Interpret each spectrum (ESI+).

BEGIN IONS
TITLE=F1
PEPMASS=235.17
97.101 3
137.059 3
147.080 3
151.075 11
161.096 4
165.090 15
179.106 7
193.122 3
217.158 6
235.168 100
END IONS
Small ions: 97.101 C7H13+. Elutes at 829 s.

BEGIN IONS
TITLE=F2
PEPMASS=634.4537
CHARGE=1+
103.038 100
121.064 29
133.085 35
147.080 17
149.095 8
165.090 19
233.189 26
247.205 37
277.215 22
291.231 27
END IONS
Small ions: 103.038 C4H7O3+. Elutes at 872 s.

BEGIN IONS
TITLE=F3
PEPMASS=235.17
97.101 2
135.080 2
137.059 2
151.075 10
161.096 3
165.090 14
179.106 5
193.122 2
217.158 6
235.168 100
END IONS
Small ions: 97.101 C7H13+. Elutes at 891 s.

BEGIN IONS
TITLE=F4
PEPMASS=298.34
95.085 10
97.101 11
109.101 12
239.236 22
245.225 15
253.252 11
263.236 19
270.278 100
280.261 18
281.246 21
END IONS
Small ions: 97.101 C7H13+, 95.085 C7H11+. Elutes at 935 s.

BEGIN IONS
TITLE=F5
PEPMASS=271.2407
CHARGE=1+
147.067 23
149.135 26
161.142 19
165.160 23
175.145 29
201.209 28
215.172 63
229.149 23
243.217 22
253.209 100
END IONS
Unknown. Elutes at 943 s.

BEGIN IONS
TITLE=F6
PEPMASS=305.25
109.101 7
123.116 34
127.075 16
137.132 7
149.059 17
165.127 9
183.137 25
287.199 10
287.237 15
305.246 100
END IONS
No confident match or formula. Elutes at 949 s.

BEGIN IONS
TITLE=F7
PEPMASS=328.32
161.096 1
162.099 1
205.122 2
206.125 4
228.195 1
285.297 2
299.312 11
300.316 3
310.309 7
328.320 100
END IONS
No confident match or formula. Elutes at 968 s.

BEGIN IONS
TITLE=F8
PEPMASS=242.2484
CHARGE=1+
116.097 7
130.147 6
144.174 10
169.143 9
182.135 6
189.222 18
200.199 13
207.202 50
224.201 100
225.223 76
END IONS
Small ions: 144.174 C9H22N+. Elutes at 1074 s.

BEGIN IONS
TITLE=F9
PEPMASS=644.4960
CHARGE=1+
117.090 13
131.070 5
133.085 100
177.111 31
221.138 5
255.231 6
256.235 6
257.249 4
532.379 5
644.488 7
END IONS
No annotation. Elutes at 1076 s.

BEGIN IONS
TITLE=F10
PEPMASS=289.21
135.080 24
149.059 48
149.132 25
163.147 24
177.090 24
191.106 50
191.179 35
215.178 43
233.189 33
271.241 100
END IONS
No annotation. Elutes at 1119 s.

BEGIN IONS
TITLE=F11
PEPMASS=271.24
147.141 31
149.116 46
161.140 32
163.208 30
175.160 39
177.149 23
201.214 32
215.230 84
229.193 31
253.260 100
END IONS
Unknown. Elutes at 1125 s.

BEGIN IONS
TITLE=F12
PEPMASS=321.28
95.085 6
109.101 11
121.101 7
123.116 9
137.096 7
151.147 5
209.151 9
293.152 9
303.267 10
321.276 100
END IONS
Small ions: 151.147 C11H19+, 123.116 C9H15+, 121.101 C9H13+, 109.101 C8H13+, 95.085 C7H11+. Elutes at 1141 s.

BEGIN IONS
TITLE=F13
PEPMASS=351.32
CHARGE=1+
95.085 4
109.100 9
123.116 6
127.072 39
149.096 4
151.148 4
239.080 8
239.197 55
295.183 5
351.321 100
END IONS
Small ions: 151.148 C11H19+, 149.096 C10H13O+, 123.116 C9H15+, 109.100 C8H13+, 95.085 C7H11+. Elutes at 1202 s.

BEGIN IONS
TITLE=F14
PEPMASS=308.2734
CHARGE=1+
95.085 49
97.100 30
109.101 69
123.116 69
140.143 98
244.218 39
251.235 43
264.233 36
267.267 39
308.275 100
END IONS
Small ions: 97.100 C7H13+, 95.085 C7H11+. Elutes at 1254 s.

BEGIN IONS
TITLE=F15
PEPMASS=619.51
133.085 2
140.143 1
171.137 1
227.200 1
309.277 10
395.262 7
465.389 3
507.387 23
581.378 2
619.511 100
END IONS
Small ions: 171.137 C10H19O2+, 140.143 C9H18N+. Elutes at 1292 s.

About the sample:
Species: Homo sapiens
Instrument: LTQ Orbitrap Velos
Study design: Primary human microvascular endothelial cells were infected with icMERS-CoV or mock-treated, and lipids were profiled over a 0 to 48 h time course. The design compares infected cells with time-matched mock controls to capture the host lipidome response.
This injection: time: 48 h; extract: MPLEx chloroform phase (lipids); method: lipidomics, positive mode, HSS T3 column, LTQ Orbitrap Velos; treatment: mock infection; material: primary human microvascular endothelial cells
Title: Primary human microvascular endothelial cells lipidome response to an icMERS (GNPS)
Keywords: omics, lipidomics, MERS-CoV
MassIVE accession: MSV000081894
